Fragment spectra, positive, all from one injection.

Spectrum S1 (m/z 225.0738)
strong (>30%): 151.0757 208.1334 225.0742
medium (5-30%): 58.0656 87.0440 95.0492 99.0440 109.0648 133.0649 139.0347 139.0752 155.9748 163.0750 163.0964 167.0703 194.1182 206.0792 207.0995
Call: Best ion formula, uncertain: C9H14NaO5+. A better scan would help confirm this. Retention 0.6 min.

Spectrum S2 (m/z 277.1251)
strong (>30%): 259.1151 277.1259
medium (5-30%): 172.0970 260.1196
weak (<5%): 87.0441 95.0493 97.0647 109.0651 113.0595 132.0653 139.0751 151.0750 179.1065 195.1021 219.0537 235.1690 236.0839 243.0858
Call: Best ion formula, uncertain: C10H22NaO7+. A better scan would help confirm this. Retention 0.6 min.
Peaks: 109.0651 C7H9O+; 259.1151 C10H20NaO6+ (loss of H2O); 277.1259 C10H22NaO7+ (precursor)

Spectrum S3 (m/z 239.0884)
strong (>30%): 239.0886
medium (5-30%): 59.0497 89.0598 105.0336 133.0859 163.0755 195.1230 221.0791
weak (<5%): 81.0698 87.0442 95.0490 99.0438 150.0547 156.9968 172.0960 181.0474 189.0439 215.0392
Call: Best ion formula, uncertain: C10H16NaO5+. A better scan would help confirm this. Retention 0.6 min.
Peaks: 59.0497 C3H7O+; 81.0698 C6H9+; 87.0442 C4H7O2+; 89.0598 C4H9O2+; 95.0490 C6H7O+; 99.0438 C5H7O2+; 105.0336 C7H5O+; 133.0859 C6H13O3+; 163.0755 C10H11O2+ (loss of H5NaO3); 181.0474 C7H10NaO4+ (loss of C3H6O); 221.0791 C10H14NaO4+ (loss of H2O); 239.0886 C10H16NaO5+ (precursor)

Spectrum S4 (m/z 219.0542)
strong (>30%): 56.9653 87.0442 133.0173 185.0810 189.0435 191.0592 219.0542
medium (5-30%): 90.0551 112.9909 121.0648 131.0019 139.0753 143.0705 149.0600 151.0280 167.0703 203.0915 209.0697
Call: Probably not a sample metabolite as such: calcium adduct ion, CaC7H15O5+. A better scan would help confirm this. Retention 0.6 min.

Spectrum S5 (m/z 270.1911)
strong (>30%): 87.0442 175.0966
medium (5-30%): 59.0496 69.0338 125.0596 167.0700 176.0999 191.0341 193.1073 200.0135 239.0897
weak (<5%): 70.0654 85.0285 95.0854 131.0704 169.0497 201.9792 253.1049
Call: Best ion formula, uncertain: C11H28NO6+. Retention 0.6 min.
Peaks: 59.0496 C3H7O+; 69.0338 C4H5O+; 87.0442 C4H7O2+; 125.0596 C7H9O2+; 175.0966 C8H15O4+ (loss of C3H13NO2); 193.1073 C8H17O5+ (loss of C3H11NO)

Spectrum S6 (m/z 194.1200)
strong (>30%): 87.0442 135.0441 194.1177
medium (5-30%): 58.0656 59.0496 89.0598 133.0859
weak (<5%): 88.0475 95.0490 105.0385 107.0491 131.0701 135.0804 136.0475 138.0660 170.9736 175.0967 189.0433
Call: C11H16NO2+; most likely C11H15NO2 as [M+H]+. No structure assigned. Retention 0.6 min.
Peaks: 58.0656 C3H8N+; 59.0496 C3H7O+; 87.0442 C4H7O2+; 95.0490 C6H7O+ (loss of C5H9NO); 107.0491 C7H7O+ (loss of C4H9NO); 135.0441 C8H7O2+ (loss of C3H9N); 135.0804 C9H11O+ (loss of C2H5NO); 194.1177 C11H16NO2+ (precursor)

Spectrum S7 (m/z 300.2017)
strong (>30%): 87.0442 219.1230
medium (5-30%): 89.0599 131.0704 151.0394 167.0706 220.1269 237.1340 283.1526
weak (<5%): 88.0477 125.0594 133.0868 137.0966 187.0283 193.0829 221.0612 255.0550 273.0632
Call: Tentatively Hexaethylene glycol, OCCOCCOCCOCCOCCOCCO (C12H26O7, [M+NH4]+). Retention 0.6 min.
Peaks: 87.0442 C4H7O2+; 89.0599 C4H9O2+; 131.0704 C6H11O3+; 219.1230 C10H19O5+ (loss of C2H11NO2); 237.1340 C10H21O6+ (loss of C2H9NO)
Candidates for C12H26O7 [M+NH4]+, with the chance of each: Hexaethylene glycol, OCCOCCOCCOCCOCCOCCO (0.59); none of these (0.41)

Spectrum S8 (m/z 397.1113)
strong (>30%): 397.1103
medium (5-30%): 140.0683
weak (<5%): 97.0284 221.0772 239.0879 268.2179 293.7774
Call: Best ion formula, uncertain: C16H22NaO10+. A better scan would help confirm this. Retention 0.6 min.

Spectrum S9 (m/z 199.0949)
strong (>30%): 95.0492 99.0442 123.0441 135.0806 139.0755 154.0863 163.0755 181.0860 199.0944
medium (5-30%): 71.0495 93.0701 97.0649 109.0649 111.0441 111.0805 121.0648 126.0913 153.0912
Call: Small ions: 154.0863 C8H12NO2+, 135.0806 C9H11O+, 126.0913 C7H12NO+, 123.0441 C7H7O2+, 121.0648 C8H9O+, 111.0805 C7H11O+, 111.0441 C6H7O2+, 109.0649 C7H9O+, 99.0442 C5H7O2+, 97.0649 C6H9O+, 95.0492 C6H7O+, 93.0701 C7H9+, 71.0495 C4H7O+. No formula scored well. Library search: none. Retention 0.7 min.

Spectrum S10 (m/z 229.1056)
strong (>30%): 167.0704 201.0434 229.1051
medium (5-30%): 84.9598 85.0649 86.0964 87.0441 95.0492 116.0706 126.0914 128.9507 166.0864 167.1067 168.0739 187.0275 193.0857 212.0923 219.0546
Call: Losses from the precursor: 2 H2O to 193.0857. Small ions: 126.0914 C7H12NO+, 95.0492 C6H7O+, 87.0441 C4H7O2+, 86.0964 C5H12N+, 85.0649 C5H9O+. No formula scored well. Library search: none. Retention 0.7 min.

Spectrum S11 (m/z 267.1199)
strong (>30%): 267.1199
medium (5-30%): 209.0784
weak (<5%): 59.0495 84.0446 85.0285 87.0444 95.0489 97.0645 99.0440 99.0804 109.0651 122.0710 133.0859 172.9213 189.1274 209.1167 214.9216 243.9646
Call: C12H20NaO5+; most likely C12H20O5 as [M+Na]+. No structure assigned. A better scan would help confirm this. Retention 0.7 min.
Peaks: 59.0495 C3H7O+; 85.0285 C4H5O2+; 87.0444 C4H7O2+; 95.0489 C6H7O+; 97.0645 C6H9O+; 99.0440 C5H7O2+; 99.0804 C6H11O+; 109.0651 C7H9O+; 133.0859 C6H13O3+; 209.0784 C9H14NaO4+ (loss of C3H6O); 209.1167 C12H17O3+ (loss of H3NaO2); 267.1199 C12H20NaO5+ (precursor)

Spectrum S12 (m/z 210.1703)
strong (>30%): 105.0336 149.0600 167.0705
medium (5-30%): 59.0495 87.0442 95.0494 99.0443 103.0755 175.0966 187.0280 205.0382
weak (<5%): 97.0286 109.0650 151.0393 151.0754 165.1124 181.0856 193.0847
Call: Best ion formula, uncertain: C9H24NO4+. This spectrum alone may not be enough to confirm it. Much of the strong signal is not assigned to this ion. Retention 0.7 min.

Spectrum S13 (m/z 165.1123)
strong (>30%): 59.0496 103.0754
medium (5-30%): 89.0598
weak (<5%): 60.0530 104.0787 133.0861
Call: [M+H]+ of C7H16O4, probably Triethylene glycol monomethyl ether, COCCOCCOCCO. Retention 0.7 min.
Peaks: 59.0496 C3H7O+; 89.0598 C4H9O2+ (loss of C3H8O2); 103.0754 C5H11O2+ from *CCOCCOC
Candidates for C7H16O4 [M+H]+, with the chance of each: Triethylene glycol monomethyl ether, COCCOCCOCCO (0.75); none of these (0.25)

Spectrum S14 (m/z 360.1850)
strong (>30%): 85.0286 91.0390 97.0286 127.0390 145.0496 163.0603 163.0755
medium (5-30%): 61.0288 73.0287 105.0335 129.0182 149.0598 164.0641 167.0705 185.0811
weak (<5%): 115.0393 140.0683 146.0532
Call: Small ions: 127.0390 C6H7O3+, 97.0286 C5H5O2+, 91.0390 C3H7O3+, 85.0286 C4H5O2+, 73.0287 C3H5O2+, 61.0288 C2H5O2+. Ranked ion formulas (unconfirmed): C17H30NO5S+ 0.12. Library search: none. Retention 0.7 min.

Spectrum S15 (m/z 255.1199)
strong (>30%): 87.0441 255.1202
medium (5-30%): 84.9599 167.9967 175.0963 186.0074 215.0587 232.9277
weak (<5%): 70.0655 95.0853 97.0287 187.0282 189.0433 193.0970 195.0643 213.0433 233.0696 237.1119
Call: C11H20NaO5+; most likely C11H20O5 as [M+Na]+. No structure assigned. A better scan would help confirm this. Retention 0.7 min.
Peaks: 87.0441 C4H7O2+; 95.0853 C7H11+; 97.0287 C5H5O2+; 175.0963 C8H15O4+ (loss of C3H5NaO); 255.1202 C11H20NaO5+ (precursor)

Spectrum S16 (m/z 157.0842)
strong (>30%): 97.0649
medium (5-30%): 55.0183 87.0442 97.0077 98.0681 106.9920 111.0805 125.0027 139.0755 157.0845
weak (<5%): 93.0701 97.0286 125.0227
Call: Best ion formula, uncertain: C6H14NaO3+. A better scan would help confirm this. Retention 0.7 min.
Peaks: 55.0183 C3H3O+; 87.0442 C4H7O2+ (loss of C2H7NaO); 97.0649 C6H9O+ (loss of H5NaO2); 157.0845 C6H14NaO3+ (precursor)

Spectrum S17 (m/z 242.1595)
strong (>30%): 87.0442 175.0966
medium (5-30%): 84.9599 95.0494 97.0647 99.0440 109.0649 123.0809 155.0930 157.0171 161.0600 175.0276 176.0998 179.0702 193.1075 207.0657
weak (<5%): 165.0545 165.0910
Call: C9H24NO6+; most likely C9H20O6 as [M+NH4]+. No structure assigned. Retention 0.7 min.
Peaks: 87.0442 C4H7O2+; 95.0494 C6H7O+; 97.0647 C6H9O+; 99.0440 C5H7O2+; 109.0649 C7H9O+; 123.0809 C8H11O+; 175.0966 C8H15O4+ (loss of CH9NO2); 193.1075 C8H17O5+ (loss of CH7NO)

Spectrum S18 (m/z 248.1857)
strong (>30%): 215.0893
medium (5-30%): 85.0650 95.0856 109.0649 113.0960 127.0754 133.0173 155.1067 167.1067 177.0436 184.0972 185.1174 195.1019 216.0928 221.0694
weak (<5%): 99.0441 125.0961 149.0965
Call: Best ion formula, uncertain: C12H26NO4+. Retention 0.7 min.

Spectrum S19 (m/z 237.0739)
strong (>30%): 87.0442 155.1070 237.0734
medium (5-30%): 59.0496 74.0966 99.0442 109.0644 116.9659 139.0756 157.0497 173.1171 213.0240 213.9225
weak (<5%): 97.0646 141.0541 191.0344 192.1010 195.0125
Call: Best ion formula, uncertain: C10H14NaO5+. A better scan would help confirm this. Retention 0.7 min.

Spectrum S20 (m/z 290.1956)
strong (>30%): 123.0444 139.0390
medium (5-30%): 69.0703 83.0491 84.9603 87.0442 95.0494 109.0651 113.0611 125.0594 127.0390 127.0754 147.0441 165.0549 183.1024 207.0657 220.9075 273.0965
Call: Best ion formula, uncertain: C14H28NO5+. A better scan would help confirm this. Retention 0.7 min.
Peaks: 69.0703 C5H9+; 83.0491 C5H7O+; 87.0442 C4H7O2+; 95.0494 C6H7O+; 109.0651 C7H9O+; 123.0444 C7H7O2+; 125.0594 C7H9O2+; 127.0390 C6H7O3+; 127.0754 C7H11O2+; 139.0390 C7H7O3+; 147.0441 C9H7O2+

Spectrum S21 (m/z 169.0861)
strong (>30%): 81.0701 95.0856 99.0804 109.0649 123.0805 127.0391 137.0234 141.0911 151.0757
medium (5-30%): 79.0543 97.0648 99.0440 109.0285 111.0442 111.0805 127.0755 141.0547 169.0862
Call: C9H13O3+; most likely C9H12O3 as [M+H]+. No structure assigned. Retention 0.8 min.
Peaks: 79.0543 C6H7+ (loss of C3H6O3); 81.0701 C6H9+ (loss of C3H4O3); 95.0856 C7H11+ (loss of C2H2O3); 97.0648 C6H9O+ (loss of C3H4O2); 99.0440 C5H7O2+ (loss of C4H6O); 99.0804 C6H11O+ (loss of C3H2O2); 109.0285 C6H5O2+ (loss of C3H8O); 109.0649 C7H9O+ (loss of C2H4O2); 111.0442 C6H7O2+ (loss of C3H6O); 111.0805 C7H11O+ (loss of C2H2O2); 123.0805 C8H11O+ (loss of CH2O2); 127.0391 C6H7O3+ (loss of C3H6); 127.0755 C7H11O2+ (loss of C2H2O); 141.0547 C7H9O3+ (loss of C2H4); 141.0911 C8H13O2+ (loss of CO); 151.0757 C9H11O2+ (loss of H2O); 169.0862 C9H13O3+ (precursor)
Candidates for C9H12O3 [M+H]+, with the chance of each: Epoxyoxophorone, CC1(C)CC(=O)C2OC2(C)C1=O (0.10); 8-oxaspiro[4.5]decane-7,9-dione, O=C1CC2(CCCC2)CC(=O)O1 (0.06); none of these (0.84)

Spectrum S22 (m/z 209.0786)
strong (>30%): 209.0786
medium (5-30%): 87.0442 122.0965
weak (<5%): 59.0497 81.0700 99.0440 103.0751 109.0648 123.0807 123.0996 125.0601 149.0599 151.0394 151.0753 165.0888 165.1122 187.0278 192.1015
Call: C9H14NaO4+; most likely C9H14O4 as [M+Na]+. No structure assigned. Another ion of the same compound would help confirm this. Retention 0.8 min.
Peaks: 59.0497 C3H7O+; 81.0700 C6H9+; 87.0442 C4H7O2+; 99.0440 C5H7O2+; 103.0751 C5H11O2+; 109.0648 C7H9O+; 123.0807 C8H11O+ (loss of CH3NaO3); 125.0601 C7H9O2+ (loss of C2H5NaO2); 149.0599 C9H9O2+ (loss of H5NaO2); 151.0753 C9H11O2+ (loss of H3NaO2); 165.0888 C8H14NaO2+ (loss of CO2); 209.0786 C9H14NaO4+ (precursor)

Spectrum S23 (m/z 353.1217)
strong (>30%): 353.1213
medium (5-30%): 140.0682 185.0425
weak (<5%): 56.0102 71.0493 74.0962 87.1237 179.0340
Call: Best ion formula, uncertain: C15H22NaO8+. A better scan would help confirm this. Retention 0.8 min.

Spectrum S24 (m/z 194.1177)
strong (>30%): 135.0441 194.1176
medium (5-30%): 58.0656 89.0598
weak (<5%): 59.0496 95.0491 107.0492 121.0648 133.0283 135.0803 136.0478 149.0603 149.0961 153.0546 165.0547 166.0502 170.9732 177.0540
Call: C11H16NO2+; most likely C11H15NO2 as [M+H]+. No structure assigned. Retention 0.8 min.
Peaks: 58.0656 C3H8N+; 59.0496 C3H7O+; 95.0491 C6H7O+ (loss of C5H9NO); 107.0492 C7H7O+ (loss of C4H9NO); 135.0441 C8H7O2+ (loss of C3H9N); 135.0803 C9H11O+ (loss of C2H5NO); 149.0603 C9H9O2+ (loss of C2H7N); 149.0961 C10H13O+ (loss of CH3NO); 194.1176 C11H16NO2+ (precursor)

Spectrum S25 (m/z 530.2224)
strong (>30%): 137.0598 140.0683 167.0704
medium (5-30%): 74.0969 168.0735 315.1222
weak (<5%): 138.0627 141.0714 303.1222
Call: Ion formula C24H36NO12+; adduct and structure open. A better scan would help confirm this. Much of the strong signal is not assigned to this ion. Retention 0.8 min.

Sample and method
Species: Homo sapiens
Instrument: Q Exactive
Method: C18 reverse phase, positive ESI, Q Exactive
Extract: ethanol-water (9:1)
Material: colostrum
Time: day 8
Keywords: SEED, untargeted metabolomics, fecal
